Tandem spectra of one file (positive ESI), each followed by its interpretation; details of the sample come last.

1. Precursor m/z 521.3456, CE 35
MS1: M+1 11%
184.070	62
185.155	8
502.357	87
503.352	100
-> Best ion formula, uncertain: C26H51NO7P+. The selected precursor is its M+1 isotope peak. Retention time: 39.7 min.

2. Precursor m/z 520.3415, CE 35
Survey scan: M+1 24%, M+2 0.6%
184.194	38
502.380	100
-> Best ion formula, uncertain: C26H51NO7P+. This scan alone may not settle the call. Some main peaks are unassigned, so the spectrum may be mixed. Retention time: 39.7 min.

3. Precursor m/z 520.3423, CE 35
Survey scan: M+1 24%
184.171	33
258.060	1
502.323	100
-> Best ion formula, uncertain: C26H51NO7P+. This scan alone may not settle the call. Some main peaks are unassigned, so the spectrum may be mixed. Retention time: 39.7 min.

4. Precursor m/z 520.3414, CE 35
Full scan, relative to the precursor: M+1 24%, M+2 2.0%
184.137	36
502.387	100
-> Best ion formula, uncertain: C26H51NO7P+. This scan alone may not settle the call. Some main peaks are unassigned, so the spectrum may be mixed. Retention time: 39.8 min.

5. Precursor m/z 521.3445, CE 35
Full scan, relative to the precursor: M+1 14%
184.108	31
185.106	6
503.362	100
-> Best ion formula, uncertain: C26H51NO7P+. The selected precursor is its M+1 isotope peak. Retention time: 39.8 min.

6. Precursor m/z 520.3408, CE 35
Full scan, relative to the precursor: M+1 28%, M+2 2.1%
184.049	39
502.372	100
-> Best ion formula, uncertain: C26H51NO7P+. This scan alone may not settle the call. Some main peaks are unassigned, so the spectrum may be mixed. Retention time: 39.8 min.

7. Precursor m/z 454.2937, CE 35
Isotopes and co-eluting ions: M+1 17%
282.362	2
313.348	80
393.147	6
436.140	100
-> Best ion formula, uncertain: C21H45NO7P+. This scan alone may not settle the call. Some main peaks are unassigned, so the spectrum may be mixed. Retention time: 39.8 min.

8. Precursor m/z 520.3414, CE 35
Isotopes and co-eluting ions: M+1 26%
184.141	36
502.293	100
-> Best ion formula, uncertain: C26H51NO7P+. This scan alone may not settle the call. Some main peaks are unassigned, so the spectrum may be mixed. Retention time: 39.8 min.

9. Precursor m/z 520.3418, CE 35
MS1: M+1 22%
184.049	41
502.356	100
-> Best ion formula, uncertain: C26H51NO7P+. This scan alone may not settle the call. Some main peaks are unassigned, so the spectrum may be mixed. Retention time: 39.9 min.

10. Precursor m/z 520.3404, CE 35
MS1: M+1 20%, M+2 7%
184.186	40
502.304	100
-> Best ion formula, uncertain: C26H51NO7P+. This scan alone may not settle the call. Retention time: 39.9 min.

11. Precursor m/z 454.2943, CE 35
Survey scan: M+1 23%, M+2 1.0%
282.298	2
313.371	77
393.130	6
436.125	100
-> Best ion formula, uncertain: C21H45NO7P+. This scan alone may not settle the call. Some main peaks are unassigned, so the spectrum may be mixed. Retention time: 40.0 min.

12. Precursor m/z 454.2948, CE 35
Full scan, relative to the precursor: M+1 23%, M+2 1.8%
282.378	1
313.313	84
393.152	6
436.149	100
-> Best ion formula, uncertain: C21H45NO7P+. This scan alone may not settle the call. Some main peaks are unassigned, so the spectrum may be mixed. Retention time: 40.0 min.

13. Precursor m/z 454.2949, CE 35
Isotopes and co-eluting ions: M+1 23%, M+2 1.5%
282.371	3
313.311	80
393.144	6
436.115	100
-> Best ion formula, uncertain: C21H45NO7P+. This scan alone may not settle the call. Some main peaks are unassigned, so the spectrum may be mixed. Retention time: 40.1 min.

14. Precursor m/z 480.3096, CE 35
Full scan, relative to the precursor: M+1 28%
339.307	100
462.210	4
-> Best ion formula, uncertain: C23H47NO7P+. This scan alone may not settle the call. Retention time: 40.3 min.

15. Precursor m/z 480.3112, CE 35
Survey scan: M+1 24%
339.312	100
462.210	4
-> Best ion formula, uncertain: C23H47NO7P+. This scan alone may not settle the call. Retention time: 40.3 min.

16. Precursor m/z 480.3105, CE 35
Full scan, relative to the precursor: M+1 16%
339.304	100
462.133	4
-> Best ion formula, uncertain: C23H47NO7P+. This scan alone may not settle the call. Retention time: 40.4 min.

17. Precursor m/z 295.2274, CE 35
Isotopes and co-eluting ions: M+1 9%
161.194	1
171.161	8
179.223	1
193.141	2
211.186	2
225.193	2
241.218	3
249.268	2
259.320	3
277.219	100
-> Best ion formula, uncertain: C18H31O3+. This scan alone may not settle the call. Retention time: 42.3 min.

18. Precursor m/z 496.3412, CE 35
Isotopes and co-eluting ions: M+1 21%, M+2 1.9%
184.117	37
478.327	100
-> Best ion formula, uncertain: C24H51NO7P+. This scan alone may not settle the call. Retention time: 42.9 min.
Peaks: 478.327 = C24H49NO6P+ loss of H2O

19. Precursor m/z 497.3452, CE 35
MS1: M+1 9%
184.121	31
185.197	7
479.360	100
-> Best ion formula, uncertain: C24H51NO7P+. The selected precursor is its M+1 isotope peak. Retention time: 42.9 min.

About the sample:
Organisms in the study include: Solanum lycopersicum, Solanum peruvianum, Solanum pennellii, Solanum galapagense
Mass spectrometer: LTQ-FT (Thermo Fisher Scientific)
Sample metadata: cultivar: LA1408; tissue: fruit; organism: Solanum galapagense
Title: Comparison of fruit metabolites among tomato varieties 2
